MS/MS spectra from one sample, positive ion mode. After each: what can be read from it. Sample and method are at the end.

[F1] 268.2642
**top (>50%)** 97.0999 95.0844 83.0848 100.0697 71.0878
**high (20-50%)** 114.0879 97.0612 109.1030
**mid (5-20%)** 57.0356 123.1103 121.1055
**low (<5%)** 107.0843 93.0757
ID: Ion formula probably C17H34NO+. Elutes at 27.3 min.
Peak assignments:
83.0848 C6H11+
95.0844 C7H11+
97.0999 C7H13+
107.0843 C8H11+
109.1030 C8H13+

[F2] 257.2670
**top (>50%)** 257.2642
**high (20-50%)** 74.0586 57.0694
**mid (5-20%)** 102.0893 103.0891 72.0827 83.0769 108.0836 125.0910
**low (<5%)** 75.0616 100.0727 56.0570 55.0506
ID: Likely Palmitamide, CCCCCCCCCCCCCCCC(N)=O or a close isomer (C16H33NO, [M+H]+). Class: Fatty Acyls. What was isolated is the M+1 isotope of that ion. Elutes at 27.3 min.

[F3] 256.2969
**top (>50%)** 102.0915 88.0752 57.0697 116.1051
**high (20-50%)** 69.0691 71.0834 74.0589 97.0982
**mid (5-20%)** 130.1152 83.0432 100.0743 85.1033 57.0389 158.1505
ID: The ion is C17H38N+. Elutes at 27.4 min.

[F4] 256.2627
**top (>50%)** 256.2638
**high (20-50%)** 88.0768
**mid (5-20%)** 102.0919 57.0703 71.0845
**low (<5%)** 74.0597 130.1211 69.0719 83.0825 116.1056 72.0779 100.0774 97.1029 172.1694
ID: Tentatively Palmitamide, CCCCCCCCCCCCCCCC(N)=O or a related isomer (C16H33NO, [M+H]+). Elutes at 27.4 min.
Structure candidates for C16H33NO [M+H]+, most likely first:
Palmitamide, CCCCCCCCCCCCCCCC(N)=O 0.24
something else 0.76
Peak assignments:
57.0703 C4H9+
71.0845 C5H11+
74.0597 C3H8NO+
88.0768 C4H10NO+
97.1029 C7H13+
100.0774 C5H10NO+
102.0919 C5H12NO+
116.1056 C6H14NO+
130.1211 C7H16NO+
172.1694 C10H22NO+ loss of C6H12
256.2638 precursor

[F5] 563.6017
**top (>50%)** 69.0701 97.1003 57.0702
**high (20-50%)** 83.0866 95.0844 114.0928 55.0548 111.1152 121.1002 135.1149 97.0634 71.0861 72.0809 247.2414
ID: Low-mass fragments fit 111.1152 C8H15+, 97.1003 C7H13+, 83.0866 C6H11+, 72.0809 C4H10N+, 71.0861 C5H11+, 69.0701 C5H9+, 57.0702 C4H9+, 55.0548 C4H7+. Elutes at 27.5 min.

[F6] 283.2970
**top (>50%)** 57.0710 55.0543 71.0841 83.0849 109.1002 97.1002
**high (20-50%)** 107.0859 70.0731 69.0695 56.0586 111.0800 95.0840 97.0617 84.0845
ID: Low-mass fragments fit 97.1002 C7H13+, 83.0849 C6H11+, 71.0841 C5H11+, 69.0695 C5H9+, 57.0710 C4H9+, 55.0543 C4H7+. Elutes at 27.5 min.

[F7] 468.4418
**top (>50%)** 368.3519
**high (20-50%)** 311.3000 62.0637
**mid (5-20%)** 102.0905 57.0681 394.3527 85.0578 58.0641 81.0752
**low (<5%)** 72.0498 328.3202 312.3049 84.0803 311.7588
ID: Low-mass fragments fit 58.0641 C3H8N+, 57.0681 C4H9+. Elutes at 27.6 min.

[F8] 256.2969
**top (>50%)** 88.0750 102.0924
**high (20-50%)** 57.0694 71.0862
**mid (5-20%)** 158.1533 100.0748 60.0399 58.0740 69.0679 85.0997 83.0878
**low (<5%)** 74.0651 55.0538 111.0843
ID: The ion is C17H38N+. Elutes at 27.6 min.

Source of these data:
Organism: Streptomyces sp.
Acquired on: 6530A Q-TOF LC/MS
Preparation in this study: Bacterial extracts at 300 ng/uL, 2 uL injection, reverse phase C18 LC, positive electrospray ionization on an Agilent 6530A Q-TOF.
Latitude and longitude as deposited: 26.59 N, 102.03 W
Strain: CC228A
Dataset: Mexican Actinobacterial Isolates
Accession: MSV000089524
